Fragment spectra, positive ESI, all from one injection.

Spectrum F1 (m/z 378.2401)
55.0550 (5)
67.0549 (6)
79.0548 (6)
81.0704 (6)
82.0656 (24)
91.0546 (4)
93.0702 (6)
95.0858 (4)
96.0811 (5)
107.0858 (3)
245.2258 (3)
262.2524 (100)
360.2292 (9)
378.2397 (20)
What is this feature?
The ion is C18H37NO5P+. Retention 488 s.

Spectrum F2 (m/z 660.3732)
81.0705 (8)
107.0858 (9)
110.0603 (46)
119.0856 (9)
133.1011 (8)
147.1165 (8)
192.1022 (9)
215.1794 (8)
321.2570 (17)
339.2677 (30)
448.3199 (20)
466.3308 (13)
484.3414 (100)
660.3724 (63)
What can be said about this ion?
C36H54NO10+; most likely C36H53NO10 as [M+H]+. No structure assigned. (p = 0.76). Retention 505 s.
Chance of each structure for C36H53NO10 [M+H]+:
- CC(CCC(=O)Nc1ccc(OC2OC(C(=O)O)C(O)C(O)C2O)cc1)C1CCC2C3CCC4CC(O)CCC4(C)C3CC(O)C12C (in silico), p=0.11
- CC(CCC(=O)Nc1ccccc1O)C1CCC2C3CCC4CC(OC5OC(C(=O)O)C(O)C(O)C5O)CCC4(C)C3CC(O)C12C (in silico), p=0.04
- something else, p=0.85
Assigned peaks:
- 81.0705: C6H9+
- 107.0858: C8H11+
- 110.0603: C6H8NO+
- 119.0856: C9H11+
- 133.1011: C10H13+
- 147.1165: C11H15+
- 192.1022: C11H14NO2+
- 215.1794: C16H23+
- 448.3199: C27H44O5+•
- 466.3308: C27H46O6+•
- 484.3414: C27H48O7+•
- 660.3724: C36H54NO10+ precursor

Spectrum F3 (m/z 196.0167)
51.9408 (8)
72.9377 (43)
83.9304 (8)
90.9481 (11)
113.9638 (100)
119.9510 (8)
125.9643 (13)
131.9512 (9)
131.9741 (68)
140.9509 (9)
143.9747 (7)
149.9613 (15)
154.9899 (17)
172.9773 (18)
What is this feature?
Likely inorganic or metal-containing ion. (p = 0.80). Retention 484 s.

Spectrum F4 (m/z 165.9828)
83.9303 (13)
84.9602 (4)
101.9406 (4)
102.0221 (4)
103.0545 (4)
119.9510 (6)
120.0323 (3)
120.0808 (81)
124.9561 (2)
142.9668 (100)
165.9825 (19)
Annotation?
Reads as chromium adduct ion (CrC4H6N2O2+). (p = 0.56). Retention 500 s.

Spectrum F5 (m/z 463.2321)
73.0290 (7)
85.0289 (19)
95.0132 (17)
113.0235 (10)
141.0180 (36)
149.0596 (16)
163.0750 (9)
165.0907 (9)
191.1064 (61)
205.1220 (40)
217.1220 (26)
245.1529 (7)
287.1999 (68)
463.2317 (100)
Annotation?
The ion is C25H35O8+. (p = 0.98). Retention 496 s.
Assigned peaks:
- 73.0290: C3H5O2+
- 85.0289: C4H5O2+
- 95.0132: C5H3O2+
- 113.0235: C5H5O3+
- 141.0180: C6H5O4+
- 149.0596: C9H9O2+
- 163.0750: C10H11O2+
- 165.0907: C10H13O2+
- 191.1064: C12H15O2+
- 205.1220: C13H17O2+
- 217.1220: C14H17O2+
- 463.2317: C25H35O8+ precursor

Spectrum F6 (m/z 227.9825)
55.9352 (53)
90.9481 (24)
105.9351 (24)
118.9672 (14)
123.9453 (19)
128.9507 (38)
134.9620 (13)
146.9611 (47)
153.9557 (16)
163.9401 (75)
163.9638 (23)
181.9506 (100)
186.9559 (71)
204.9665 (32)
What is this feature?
Likely inorganic or metal-containing ion. (p = 0.80). Retention 497 s.

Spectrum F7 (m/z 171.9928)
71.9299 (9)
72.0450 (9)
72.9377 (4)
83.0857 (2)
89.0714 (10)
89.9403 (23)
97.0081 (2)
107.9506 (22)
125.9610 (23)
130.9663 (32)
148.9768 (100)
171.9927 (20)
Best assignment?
Likely inorganic or metal-containing ion. (p = 0.80). Retention 515 s.

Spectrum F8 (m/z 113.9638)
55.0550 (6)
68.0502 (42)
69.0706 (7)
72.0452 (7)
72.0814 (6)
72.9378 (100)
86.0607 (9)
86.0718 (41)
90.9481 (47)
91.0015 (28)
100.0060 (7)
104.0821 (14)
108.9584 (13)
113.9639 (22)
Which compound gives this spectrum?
Reads as iron adduct ion (FeC2H4NO+). (p = 0.97). Retention 488 s.

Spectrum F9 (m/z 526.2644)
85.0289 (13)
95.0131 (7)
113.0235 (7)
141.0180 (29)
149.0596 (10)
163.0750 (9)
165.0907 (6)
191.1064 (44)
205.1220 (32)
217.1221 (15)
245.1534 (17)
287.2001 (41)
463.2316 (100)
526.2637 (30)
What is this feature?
C26H40NO10+; most likely C26H36O10 as [M+NH4]+. No structure assigned. Class: Prenol lipids. (p = 0.85). Retention 496 s.
Assigned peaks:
- 85.0289: C4H5O2+
- 95.0131: C5H3O2+
- 113.0235: C5H5O3+
- 141.0180: C6H5O4+
- 149.0596: C9H9O2+
- 163.0750: C10H11O2+
- 165.0907: C10H13O2+
- 191.1064: C12H15O2+
- 205.1220: C13H17O2+
- 217.1221: C14H17O2+
- 245.1534: C16H21O2+
- 526.2637: C26H40NO10+ precursor

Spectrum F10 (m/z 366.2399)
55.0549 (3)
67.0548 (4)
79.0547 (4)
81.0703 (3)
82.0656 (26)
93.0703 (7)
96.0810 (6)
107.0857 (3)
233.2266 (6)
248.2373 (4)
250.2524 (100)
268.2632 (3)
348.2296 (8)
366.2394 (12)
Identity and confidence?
C17H37NO5P+; most likely C17H36NO5P as [M+H]+. No structure assigned. Retention 505 s.

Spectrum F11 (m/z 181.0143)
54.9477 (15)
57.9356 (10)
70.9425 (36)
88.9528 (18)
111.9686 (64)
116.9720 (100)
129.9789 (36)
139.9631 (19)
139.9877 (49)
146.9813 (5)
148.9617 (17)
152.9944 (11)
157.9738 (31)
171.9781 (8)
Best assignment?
Likely inorganic or metal-containing ion. (p = 0.80). Retention 520 s.

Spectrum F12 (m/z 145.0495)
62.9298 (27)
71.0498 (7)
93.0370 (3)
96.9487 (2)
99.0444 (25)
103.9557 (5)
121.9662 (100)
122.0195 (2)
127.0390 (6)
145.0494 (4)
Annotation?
The ion is C6H9O4+. Some main peaks are unassigned, so the spectrum may be mixed. Retention 503 s.

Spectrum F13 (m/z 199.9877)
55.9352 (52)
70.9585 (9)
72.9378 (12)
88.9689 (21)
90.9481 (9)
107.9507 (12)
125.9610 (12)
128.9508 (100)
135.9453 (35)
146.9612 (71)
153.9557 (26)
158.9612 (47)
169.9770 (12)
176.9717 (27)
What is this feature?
Likely inorganic or metal-containing ion. (p = 0.80). Retention 520 s.

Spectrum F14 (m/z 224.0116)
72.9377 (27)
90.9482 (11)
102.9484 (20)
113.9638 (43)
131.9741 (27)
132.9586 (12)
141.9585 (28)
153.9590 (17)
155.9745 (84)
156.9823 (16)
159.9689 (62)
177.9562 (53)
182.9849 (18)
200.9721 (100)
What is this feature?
Likely inorganic or metal-containing ion. (p = 0.80). Retention 504 s.

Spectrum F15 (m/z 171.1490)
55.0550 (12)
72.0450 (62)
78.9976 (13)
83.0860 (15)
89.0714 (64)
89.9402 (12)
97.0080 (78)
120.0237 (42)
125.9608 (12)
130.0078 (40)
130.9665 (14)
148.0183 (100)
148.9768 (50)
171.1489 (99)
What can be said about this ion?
C9H19N2O+; most likely C9H18N2O as [M+H]+. No structure assigned. Some main peaks are unassigned, so the spectrum may be mixed. Retention 506 s.

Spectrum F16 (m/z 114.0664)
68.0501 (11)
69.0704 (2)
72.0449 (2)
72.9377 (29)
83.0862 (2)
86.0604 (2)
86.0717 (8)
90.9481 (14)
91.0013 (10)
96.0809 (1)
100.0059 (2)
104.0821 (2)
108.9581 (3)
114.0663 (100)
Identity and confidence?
The ion is C4H8N3O+. A better scan would help confirm this. Retention 483 s.

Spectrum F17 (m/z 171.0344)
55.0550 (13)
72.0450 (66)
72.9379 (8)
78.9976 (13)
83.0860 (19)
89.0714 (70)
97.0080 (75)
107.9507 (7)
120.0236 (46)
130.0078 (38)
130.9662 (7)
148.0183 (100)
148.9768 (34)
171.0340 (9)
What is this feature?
No confident formula. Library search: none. Retention 520 s.

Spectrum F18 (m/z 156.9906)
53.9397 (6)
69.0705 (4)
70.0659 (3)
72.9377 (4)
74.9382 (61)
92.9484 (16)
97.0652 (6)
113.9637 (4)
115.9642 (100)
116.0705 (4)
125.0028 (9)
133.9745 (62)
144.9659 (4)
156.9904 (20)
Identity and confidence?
Likely inorganic or metal-containing ion. (p = 0.80). Retention 492 s.

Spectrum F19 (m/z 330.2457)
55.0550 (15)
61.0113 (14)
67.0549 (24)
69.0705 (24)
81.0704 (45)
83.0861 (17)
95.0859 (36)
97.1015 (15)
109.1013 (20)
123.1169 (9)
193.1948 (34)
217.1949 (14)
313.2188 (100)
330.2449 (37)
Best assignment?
Tentative composition C18H36NO2S+. A better scan would help confirm this. (p = 0.77). Retention 488 s.
Assigned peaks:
- 55.0550: C4H7+
- 61.0113: C2H5S+
- 67.0549: C5H7+
- 69.0705: C5H9+
- 81.0704: C6H9+
- 83.0861: C6H11+
- 95.0859: C7H11+
- 97.1015: C7H13+
- 109.1013: C8H13+
- 123.1169: C9H15+
- 193.1948: C14H25+
- 217.1949: C16H25+
- 330.2449: C18H36NO2S+ precursor

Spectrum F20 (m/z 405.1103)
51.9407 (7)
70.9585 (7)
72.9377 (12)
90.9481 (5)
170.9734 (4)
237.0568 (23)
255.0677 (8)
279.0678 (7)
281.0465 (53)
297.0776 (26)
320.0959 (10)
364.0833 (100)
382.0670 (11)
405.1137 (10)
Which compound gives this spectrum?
Reads as iron adduct ion (FeC18H25N2O5+). (p = 0.64). Retention 511 s.

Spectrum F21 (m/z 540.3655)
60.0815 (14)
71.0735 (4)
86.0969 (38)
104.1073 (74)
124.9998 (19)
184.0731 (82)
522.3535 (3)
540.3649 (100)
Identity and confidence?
C26H55NO8P+; most likely C26H54NO8P as [M+H]+. No structure assigned. Class: Glycerophospholipids. (p = 0.95). Retention 481 s.
Assigned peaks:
- 60.0815: C3H10N+
- 86.0969: C5H12N+
- 104.1073: C5H14NO+
- 124.9998: C2H6O4P+
- 184.0731: C5H15NO4P+
- 540.3649: C26H55NO8P+ precursor

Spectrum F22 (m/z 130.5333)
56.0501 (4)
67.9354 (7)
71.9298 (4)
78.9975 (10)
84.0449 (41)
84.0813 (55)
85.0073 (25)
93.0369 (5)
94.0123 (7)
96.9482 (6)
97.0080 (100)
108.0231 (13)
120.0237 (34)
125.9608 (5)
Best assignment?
No confident formula. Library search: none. Retention 517 s.

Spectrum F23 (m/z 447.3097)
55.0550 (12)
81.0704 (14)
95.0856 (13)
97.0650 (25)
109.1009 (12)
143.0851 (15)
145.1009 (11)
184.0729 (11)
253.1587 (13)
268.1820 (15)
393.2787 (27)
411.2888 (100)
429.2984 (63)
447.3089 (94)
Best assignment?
Precursor loses 3 H2O to 393.2787. Fragments with one fitting formula: 109.1009 C8H13+, 97.0650 C6H9O+, 95.0856 C7H11+, 81.0704 C6H9+. No confident formula. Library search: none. Retention 502 s.

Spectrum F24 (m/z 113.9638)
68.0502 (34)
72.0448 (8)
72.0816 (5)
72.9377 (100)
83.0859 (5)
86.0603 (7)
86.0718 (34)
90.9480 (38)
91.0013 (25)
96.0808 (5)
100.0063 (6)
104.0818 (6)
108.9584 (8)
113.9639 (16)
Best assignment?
Reads as iron adduct ion (FeC2H4NO+). (p = 0.97). Retention 517 s.

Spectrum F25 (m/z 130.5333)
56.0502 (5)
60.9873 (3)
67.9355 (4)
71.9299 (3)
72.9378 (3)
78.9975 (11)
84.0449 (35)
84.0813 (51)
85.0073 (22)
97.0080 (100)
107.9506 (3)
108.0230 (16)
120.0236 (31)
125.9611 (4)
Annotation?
No confident formula. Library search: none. Retention 492 s.

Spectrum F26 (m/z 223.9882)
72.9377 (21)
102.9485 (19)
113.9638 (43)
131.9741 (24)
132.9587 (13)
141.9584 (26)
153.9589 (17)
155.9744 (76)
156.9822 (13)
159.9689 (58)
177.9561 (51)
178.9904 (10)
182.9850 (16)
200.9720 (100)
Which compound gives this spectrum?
Likely inorganic or metal-containing ion. (p = 0.80). Retention 492 s.

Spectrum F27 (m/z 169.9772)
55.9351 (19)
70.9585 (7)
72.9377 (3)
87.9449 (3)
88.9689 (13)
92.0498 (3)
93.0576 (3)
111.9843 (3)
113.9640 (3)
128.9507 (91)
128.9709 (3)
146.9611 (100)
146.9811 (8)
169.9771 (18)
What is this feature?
Likely inorganic or metal-containing ion. (p = 0.80). Retention 489 s.

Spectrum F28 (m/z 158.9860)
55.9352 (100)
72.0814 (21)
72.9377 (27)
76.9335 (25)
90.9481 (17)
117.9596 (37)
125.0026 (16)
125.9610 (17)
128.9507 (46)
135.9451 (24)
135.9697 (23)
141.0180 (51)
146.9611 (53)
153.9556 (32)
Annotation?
Likely inorganic or metal-containing ion. (p = 0.80). Retention 484 s.

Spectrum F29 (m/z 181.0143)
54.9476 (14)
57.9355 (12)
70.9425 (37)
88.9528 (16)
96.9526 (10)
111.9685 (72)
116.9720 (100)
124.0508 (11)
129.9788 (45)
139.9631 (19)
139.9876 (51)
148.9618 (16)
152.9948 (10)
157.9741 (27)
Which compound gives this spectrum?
Likely inorganic or metal-containing ion. (p = 0.80). Retention 482 s.

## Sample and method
Organism or sample type: Homo sapiens
Study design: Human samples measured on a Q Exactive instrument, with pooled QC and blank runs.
Method: Q Exactive
Dataset: data grenoble-08-06-2020-blabla
